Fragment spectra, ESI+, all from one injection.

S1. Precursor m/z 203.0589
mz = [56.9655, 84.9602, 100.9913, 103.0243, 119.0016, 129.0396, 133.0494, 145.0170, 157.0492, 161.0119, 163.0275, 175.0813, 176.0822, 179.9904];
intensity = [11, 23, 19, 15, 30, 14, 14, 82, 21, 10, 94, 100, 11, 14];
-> Not annotated. It comes off at 1.1 min.

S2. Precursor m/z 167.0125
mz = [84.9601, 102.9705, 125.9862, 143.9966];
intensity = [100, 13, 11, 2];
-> Reads as calcium adduct ion (CaC5H7N2O2+). (p = 0.89). It comes off at 1.1 min.

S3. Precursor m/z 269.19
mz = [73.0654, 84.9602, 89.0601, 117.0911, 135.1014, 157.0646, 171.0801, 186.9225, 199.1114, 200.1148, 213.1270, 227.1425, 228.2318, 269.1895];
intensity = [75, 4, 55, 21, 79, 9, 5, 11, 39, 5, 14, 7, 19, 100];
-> The ion at 135.1014 would be the monomer if this is a proton-bound dimer. By mass alone: 135.1014 C6H15O3+. It comes off at 1.2 min.

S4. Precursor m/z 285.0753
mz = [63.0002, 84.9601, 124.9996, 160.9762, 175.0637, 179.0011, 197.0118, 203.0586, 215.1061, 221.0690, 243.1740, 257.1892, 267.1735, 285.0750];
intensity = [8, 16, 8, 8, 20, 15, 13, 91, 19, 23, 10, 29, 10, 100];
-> Reads as calcium adduct ion (CaC8H18N2O5Na+). (p = 0.58). It comes off at 1.2 min.

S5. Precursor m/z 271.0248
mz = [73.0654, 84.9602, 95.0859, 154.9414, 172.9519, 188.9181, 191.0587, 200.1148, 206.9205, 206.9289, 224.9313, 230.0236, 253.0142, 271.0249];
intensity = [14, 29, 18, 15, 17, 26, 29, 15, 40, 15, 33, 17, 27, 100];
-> No annotation. It comes off at 1.2 min.

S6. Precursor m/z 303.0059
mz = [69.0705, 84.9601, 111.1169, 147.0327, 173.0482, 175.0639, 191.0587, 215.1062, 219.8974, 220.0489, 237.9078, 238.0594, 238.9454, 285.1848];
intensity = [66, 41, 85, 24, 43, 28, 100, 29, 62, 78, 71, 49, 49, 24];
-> Not annotated. It comes off at 1.4 min.

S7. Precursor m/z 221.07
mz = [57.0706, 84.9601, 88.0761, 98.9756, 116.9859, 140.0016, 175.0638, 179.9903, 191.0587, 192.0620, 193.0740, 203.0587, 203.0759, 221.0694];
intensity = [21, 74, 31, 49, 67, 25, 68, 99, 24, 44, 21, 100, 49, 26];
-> By mass alone: 88.0761 C4H10NO+. It comes off at 1.4 min.

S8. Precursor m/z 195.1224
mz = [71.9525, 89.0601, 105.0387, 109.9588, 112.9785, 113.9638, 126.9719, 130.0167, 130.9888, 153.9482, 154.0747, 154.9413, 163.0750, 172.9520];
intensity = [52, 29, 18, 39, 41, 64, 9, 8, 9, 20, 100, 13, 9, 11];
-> By mass alone: 89.0601 C4H9O2+. It comes off at 1.4 min.

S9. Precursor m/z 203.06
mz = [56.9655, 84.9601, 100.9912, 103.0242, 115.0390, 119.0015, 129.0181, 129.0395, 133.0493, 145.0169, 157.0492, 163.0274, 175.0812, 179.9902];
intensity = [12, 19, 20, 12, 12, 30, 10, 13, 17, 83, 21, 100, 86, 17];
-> Not annotated. It comes off at 1.4 min.

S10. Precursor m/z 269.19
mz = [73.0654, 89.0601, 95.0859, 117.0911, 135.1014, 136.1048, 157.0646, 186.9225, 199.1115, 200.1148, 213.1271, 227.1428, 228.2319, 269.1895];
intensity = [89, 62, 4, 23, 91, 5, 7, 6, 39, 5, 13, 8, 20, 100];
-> The ion at 135.1014 would be the monomer if this is a proton-bound dimer. By mass alone: 135.1014 C6H15O3+. It comes off at 1.5 min.

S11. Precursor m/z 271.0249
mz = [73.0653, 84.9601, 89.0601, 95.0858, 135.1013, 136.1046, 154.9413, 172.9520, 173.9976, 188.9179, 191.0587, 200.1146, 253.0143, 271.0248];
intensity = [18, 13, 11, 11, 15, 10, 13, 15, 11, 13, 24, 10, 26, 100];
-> By mass alone: 89.0601 C4H9O2+. It comes off at 1.6 min.

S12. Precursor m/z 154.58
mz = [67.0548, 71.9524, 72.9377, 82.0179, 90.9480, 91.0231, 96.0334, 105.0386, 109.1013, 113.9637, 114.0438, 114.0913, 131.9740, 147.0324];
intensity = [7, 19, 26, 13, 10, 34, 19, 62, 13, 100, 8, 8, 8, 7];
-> Not annotated. It comes off at 1.6 min.

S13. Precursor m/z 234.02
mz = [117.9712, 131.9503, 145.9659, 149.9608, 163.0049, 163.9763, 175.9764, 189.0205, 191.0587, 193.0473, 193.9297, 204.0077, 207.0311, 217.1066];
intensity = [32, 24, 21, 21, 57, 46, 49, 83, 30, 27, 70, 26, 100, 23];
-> Reads as iron adduct ion (FeC7H14O5+). (p = 0.82). It comes off at 1.6 min.

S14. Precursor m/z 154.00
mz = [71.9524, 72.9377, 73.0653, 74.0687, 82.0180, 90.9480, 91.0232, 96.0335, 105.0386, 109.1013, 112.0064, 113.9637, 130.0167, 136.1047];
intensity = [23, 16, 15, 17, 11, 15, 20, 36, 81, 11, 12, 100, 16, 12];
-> No confident match or formula. It comes off at 1.6 min.

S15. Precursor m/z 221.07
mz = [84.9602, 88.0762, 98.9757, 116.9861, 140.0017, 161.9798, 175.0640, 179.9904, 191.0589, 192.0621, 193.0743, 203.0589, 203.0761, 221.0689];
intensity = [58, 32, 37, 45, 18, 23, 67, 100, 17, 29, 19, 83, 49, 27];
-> Not annotated. It comes off at 1.7 min.

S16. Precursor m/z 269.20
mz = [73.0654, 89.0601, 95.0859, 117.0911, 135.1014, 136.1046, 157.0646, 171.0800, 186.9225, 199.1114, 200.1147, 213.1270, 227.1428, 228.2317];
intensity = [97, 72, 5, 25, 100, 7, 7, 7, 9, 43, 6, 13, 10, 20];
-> The ion at 135.1014 would be the monomer if this is a proton-bound dimer. By mass alone: 95.0859 C7H11+. It comes off at 1.7 min.

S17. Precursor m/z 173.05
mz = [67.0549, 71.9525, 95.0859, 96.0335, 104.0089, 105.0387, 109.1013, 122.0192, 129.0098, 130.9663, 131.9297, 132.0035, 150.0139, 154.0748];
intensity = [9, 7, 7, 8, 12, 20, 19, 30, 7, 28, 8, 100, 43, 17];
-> By mass alone: 95.0859 C7H11+. It comes off at 1.7 min.

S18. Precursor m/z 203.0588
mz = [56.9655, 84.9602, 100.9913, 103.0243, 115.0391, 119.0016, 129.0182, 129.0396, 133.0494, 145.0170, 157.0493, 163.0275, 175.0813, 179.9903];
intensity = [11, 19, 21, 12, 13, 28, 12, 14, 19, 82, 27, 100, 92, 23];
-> Unknown. It comes off at 1.8 min.

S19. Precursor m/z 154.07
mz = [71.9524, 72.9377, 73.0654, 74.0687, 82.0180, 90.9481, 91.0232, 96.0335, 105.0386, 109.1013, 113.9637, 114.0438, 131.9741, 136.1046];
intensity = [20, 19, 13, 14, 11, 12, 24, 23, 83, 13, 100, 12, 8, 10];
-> Unassigned. It comes off at 1.8 min.

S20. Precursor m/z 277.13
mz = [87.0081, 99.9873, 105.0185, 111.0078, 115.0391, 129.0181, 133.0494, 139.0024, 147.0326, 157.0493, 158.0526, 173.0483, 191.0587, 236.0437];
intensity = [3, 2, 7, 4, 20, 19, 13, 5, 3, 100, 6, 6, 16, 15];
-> By mass alone: 133.0494 C5H9O4+, 129.0181 C5H5O4+, 115.0391 C5H7O3+, 105.0185 C3H5O4+. It comes off at 1.8 min.

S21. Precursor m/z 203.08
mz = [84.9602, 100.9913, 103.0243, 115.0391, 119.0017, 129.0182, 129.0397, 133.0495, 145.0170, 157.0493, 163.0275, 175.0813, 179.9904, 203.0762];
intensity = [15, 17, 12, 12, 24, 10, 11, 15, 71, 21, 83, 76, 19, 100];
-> By mass alone: 157.0493 C7H9O4+, 133.0495 C5H9O4+, 129.0182 C5H5O4+. It comes off at 1.8 min.

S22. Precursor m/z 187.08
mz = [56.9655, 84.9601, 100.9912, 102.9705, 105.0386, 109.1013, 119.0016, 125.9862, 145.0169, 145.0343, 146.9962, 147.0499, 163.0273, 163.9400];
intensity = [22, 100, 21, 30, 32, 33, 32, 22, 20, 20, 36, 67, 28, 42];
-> By mass alone: 109.1013 C8H13+. It comes off at 1.9 min.

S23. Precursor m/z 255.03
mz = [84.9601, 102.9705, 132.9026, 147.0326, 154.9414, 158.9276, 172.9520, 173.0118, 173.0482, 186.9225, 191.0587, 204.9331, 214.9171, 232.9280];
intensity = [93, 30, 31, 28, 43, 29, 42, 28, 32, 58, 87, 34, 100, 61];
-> Not annotated. It comes off at 2.0 min.

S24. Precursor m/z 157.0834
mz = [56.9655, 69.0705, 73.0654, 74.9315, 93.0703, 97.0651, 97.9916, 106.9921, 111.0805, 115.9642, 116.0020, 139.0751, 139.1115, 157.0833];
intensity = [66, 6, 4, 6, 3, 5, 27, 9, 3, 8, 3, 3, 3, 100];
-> Unassigned. It comes off at 2.1 min.

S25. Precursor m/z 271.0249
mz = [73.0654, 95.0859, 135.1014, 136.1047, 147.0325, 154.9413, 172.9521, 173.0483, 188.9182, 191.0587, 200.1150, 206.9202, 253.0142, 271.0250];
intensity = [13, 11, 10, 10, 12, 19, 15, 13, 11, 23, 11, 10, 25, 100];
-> Not annotated. It comes off at 2.3 min.

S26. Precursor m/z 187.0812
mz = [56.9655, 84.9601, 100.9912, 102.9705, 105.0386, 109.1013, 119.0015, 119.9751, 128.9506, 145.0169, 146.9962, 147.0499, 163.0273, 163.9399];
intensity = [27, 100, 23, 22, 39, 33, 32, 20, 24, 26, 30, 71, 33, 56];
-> Unassigned. It comes off at 2.3 min.

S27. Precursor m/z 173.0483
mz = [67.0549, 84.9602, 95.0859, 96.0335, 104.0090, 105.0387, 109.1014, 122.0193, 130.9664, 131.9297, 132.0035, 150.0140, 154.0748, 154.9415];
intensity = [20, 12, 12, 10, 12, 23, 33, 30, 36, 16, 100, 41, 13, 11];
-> No confident match or formula. It comes off at 2.3 min.

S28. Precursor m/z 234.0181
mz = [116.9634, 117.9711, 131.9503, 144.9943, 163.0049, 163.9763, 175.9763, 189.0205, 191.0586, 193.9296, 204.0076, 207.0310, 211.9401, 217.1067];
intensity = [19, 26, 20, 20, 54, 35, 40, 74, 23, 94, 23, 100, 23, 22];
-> Reads as iron adduct ion (FeC5H12N3O4+). (p = 0.85). It comes off at 2.3 min.

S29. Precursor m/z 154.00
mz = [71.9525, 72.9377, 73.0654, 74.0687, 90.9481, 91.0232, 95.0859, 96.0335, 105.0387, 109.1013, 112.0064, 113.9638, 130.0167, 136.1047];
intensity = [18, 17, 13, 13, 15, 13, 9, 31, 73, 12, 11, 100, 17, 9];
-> Unknown. It comes off at 2.4 min.

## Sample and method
Species: Aspergillus wentii
Mass spectrometer: Q Exactive
Study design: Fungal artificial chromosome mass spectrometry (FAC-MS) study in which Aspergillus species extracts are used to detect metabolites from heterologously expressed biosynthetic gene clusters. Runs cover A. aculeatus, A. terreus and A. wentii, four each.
Title: FAC-MS A terreus
Repository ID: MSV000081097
